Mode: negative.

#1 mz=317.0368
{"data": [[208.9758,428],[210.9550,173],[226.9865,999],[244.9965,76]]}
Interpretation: Reads as inorganic or metal-containing ion. Confidence 0.80. Elutes at 1.4 min.

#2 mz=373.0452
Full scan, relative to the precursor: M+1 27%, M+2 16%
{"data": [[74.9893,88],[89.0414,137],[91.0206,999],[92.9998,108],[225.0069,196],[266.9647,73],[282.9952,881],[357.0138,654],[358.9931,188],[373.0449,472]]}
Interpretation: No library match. Tentative formulas, best first: C12H13N4O8S- (77% of fragment height). Elutes at 2.3 min.

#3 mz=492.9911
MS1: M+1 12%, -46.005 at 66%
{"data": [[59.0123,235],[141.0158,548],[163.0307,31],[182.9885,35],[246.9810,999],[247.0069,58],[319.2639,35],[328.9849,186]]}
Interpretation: Reads as inorganic or metal-containing ion. Confidence 0.80. Elutes at 0.4 min.

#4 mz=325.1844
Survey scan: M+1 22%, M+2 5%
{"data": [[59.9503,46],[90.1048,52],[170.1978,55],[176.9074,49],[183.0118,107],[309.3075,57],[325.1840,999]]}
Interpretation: Composition C18H29O3S-; not identified further. A better scan would help confirm this. Elutes at 2.0 min.

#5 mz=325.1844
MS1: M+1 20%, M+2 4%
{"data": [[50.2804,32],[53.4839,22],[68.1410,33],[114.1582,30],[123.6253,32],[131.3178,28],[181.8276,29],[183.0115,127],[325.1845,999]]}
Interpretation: Composition C18H29O3S-; not identified further. A better scan would help confirm this. Elutes at 2.2 min.

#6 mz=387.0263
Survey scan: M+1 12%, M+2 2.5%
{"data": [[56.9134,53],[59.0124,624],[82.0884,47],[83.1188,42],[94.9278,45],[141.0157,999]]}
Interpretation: Reads as salt cluster ion (C10H15O10Na4-). A better scan would help confirm this. Confidence 0.80. Elutes at 0.5 min.

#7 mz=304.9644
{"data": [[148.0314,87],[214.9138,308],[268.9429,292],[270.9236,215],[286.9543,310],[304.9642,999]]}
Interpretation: Reads as inorganic or metal-containing ion. Confidence 0.80. Elutes at 2.4 min.

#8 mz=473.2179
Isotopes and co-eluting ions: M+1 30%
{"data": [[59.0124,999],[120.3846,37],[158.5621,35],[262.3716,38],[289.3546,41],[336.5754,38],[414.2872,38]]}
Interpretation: Best ion formula, uncertain: C26H33O8-. A better scan would help confirm this. Elutes at 1.4 min.

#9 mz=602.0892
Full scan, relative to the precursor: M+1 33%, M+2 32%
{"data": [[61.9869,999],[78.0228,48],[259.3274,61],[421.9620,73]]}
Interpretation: Reads as inorganic or metal-containing ion. Confidence 0.65. Elutes at 2.7 min.

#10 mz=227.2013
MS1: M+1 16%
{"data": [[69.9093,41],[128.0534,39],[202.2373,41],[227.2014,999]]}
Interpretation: Best ion formula, uncertain: C14H27O2-. Elutes at 2.1 min.

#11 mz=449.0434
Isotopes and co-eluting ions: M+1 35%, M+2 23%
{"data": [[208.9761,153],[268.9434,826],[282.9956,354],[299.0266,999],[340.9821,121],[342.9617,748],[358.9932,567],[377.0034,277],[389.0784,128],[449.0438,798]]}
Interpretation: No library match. Tentative formulas, best first: C14H17N4O9S2- (94% of fragment height). Elutes at 2.4 min.

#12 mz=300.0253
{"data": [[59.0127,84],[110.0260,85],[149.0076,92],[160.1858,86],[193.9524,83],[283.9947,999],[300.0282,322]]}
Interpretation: Best ion formula, uncertain: C16H11ClNOS-. Confidence 0.71. Elutes at 2.5 min.
Candidates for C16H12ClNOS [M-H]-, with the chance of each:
11% CC1=C(C(=O)c2ccccc2)Sc2cc(Cl)ccc2N1
5% (7-chloro-1H-indol-3-yl)-(2-methylsulfanylphenyl)methanone, CSc1ccccc1C(=O)c1c[nH]c2c(Cl)cccc12
4% (4-chloro-1H-indol-3-yl)-(2-methylsulfanylphenyl)methanone, CSc1ccccc1C(=O)c1c[nH]c2cccc(Cl)c12
4% (6-chloro-1H-indol-3-yl)-(2-methylsulfanylphenyl)methanone, CSc1ccccc1C(=O)c1c[nH]c2cc(Cl)ccc12
76% not listed
Peak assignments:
300.0282 = precursor
283.9947 = C15H7ClNOS- (loss of CH4)
149.0076 = C8H5OS- (loss of C8H6ClN)

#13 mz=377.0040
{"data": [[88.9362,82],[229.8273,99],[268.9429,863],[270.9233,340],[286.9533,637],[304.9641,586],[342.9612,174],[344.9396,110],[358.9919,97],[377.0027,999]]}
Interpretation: Reads as inorganic or metal-containing ion. Confidence 0.80. Elutes at 2.4 min.

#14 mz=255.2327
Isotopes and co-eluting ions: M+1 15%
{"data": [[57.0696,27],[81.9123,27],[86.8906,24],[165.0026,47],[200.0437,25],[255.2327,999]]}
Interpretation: Best ion formula, uncertain: C16H31O2-. Elutes at 1.4 min.

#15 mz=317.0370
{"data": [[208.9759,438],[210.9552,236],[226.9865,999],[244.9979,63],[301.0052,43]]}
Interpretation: Reads as inorganic or metal-containing ion. Confidence 0.80. Elutes at 2.3 min.

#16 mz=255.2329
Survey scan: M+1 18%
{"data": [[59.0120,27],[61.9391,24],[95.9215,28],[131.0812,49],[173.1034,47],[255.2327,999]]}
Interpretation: Best ion formula, uncertain: C16H31O2-. Elutes at 0.5 min.

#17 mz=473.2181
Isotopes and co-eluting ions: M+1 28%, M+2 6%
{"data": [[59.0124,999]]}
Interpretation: Best ion formula, uncertain: C26H33O8-. A better scan would help confirm this. Elutes at 1.7 min.

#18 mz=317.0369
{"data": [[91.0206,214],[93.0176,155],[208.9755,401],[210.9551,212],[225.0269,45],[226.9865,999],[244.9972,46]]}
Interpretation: Reads as inorganic or metal-containing ion. Confidence 0.80. Elutes at 2.0 min.

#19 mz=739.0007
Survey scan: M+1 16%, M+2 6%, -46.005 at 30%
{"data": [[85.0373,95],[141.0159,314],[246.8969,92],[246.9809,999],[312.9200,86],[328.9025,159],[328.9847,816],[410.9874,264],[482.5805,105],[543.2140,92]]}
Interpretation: Reads as salt cluster ion (C14H23N2O21Na8-). A better scan would help confirm this. Confidence 0.79. Elutes at 0.4 min.

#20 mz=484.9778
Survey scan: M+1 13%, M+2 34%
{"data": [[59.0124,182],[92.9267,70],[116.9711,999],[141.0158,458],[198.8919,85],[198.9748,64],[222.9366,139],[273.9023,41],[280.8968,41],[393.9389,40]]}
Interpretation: Reads as inorganic or metal-containing ion. Confidence 0.80. Elutes at 0.4 min.

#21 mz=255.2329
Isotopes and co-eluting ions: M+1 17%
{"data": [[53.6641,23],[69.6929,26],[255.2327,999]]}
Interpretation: Best ion formula, uncertain: C16H31O2-. A better scan would help confirm this. Elutes at 0.9 min.

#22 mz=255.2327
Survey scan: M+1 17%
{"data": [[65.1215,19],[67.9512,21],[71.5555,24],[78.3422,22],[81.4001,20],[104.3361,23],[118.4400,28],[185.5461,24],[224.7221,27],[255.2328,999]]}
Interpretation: Best ion formula, uncertain: C16H31O2-. A better scan would help confirm this. Elutes at 1.5 min.

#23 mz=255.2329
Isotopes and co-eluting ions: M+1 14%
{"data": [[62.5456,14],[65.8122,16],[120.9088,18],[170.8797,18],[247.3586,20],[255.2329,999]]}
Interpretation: Best ion formula, uncertain: C16H31O2-. A better scan would help confirm this. Elutes at 2.3 min.

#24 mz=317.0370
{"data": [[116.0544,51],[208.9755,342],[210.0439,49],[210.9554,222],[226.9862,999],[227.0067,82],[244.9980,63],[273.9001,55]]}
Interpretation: Reads as inorganic or metal-containing ion. Confidence 0.80. Elutes at 1.0 min.

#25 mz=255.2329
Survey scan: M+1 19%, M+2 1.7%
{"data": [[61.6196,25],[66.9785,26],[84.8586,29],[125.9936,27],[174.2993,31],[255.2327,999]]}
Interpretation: Best ion formula, uncertain: C16H31O2-. A better scan would help confirm this. Elutes at 1.1 min.

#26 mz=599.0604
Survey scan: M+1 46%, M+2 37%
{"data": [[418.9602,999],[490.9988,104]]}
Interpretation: Reads as inorganic or metal-containing ion. Confidence 0.65. Elutes at 2.4 min.

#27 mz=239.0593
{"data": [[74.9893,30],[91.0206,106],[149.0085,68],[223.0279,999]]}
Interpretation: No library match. Tentative formulas, best first: C11H12ClN2O2- (86% of fragment height). If right, neutral C11H13ClN2O2, [M-H]-. Elutes at 1.5 min.

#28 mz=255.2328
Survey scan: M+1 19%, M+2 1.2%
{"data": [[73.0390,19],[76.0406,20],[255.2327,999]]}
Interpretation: Best ion formula, uncertain: C16H31O2-. A better scan would help confirm this. Elutes at 2.1 min.

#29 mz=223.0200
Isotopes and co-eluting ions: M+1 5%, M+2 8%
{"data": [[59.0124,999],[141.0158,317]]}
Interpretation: Reads as salt cluster ion (C6H9O6Na2-). Confidence 0.97. Elutes at 0.4 min.

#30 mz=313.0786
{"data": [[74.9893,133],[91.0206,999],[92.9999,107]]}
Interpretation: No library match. Tentative formulas, best first: C14H18ClN2O2S- (94% of fragment height). Elutes at 2.7 min.

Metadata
Source: Homo sapiens
MS platform: Thermo Scientific Q Exactive Orbitrap
Study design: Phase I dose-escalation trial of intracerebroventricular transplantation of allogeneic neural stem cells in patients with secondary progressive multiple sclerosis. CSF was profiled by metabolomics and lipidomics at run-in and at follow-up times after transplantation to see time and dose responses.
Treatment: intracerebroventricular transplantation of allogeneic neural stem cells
Method: lipidomics negative mode
Material: cerebrospinal fluid
Time: 12 months after transplantation
Clinical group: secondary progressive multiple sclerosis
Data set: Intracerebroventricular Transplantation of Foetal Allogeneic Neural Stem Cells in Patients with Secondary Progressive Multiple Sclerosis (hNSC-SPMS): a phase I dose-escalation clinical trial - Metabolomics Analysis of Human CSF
